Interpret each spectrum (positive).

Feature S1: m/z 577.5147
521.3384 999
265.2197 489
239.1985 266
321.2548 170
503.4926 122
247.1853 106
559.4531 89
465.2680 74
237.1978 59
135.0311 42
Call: Tentative composition C37H69O4+. A better scan would help confirm this. RT = 34.3 min

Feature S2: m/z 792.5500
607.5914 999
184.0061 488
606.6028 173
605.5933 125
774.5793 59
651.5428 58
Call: Tentative composition C45H79NO8P+. A better scan would help confirm this. RT = 34.6 min

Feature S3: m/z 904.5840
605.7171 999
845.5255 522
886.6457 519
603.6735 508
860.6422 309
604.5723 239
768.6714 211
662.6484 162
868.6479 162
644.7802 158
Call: Tentative composition C47H87NO13P+. RT = 34.2 min

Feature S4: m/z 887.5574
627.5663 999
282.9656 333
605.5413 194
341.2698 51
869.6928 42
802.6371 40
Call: A weak lead: PI 38:4, C47H83O13P, [M+H]+. A better scan would help confirm this. Estimated probability 0.68. RT = 34.8 min.
Assigned peaks: 627.5663 C42H75O3+

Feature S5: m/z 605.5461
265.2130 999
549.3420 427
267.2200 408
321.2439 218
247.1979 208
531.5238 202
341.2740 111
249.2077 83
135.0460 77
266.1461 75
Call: Tentative composition C39H73O4+. RT = 34.1 min

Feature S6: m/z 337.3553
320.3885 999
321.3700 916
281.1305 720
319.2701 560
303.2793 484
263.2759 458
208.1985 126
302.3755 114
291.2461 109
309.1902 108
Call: Tentative composition C22H45N2+. Some main peaks are unassigned, so the spectrum may be mixed. RT = 34.1 min

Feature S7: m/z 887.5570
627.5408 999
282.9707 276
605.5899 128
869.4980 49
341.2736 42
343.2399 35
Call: A weak lead: PI 38:4, C47H83O13P, [M+H]+. A better scan would help confirm this. Estimated probability 0.65. RT = 33.7 min.
Assigned peaks: 627.5408 C38H76O4P+

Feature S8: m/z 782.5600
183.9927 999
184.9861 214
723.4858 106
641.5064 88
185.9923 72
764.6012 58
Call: Tentative composition C42H82NNaO8P+. This ion alone may not settle the call. Estimated probability 0.70. RT = 34.8 min.
Assigned peaks: 184.9861 C6H4NO4P+•; 723.4858 C39H73NaO8P+

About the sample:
Sample origin: Homo sapiens
Mass spectrometer: LTQ Orbitrap Velos
Preparation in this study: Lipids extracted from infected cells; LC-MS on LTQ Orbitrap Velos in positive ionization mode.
Time: 0 h post-infection
Treatment: icSARS-CoV infection
Strain: 2B4
Material: cells
Method: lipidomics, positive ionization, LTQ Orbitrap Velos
Dose: MOI 5
Dataset: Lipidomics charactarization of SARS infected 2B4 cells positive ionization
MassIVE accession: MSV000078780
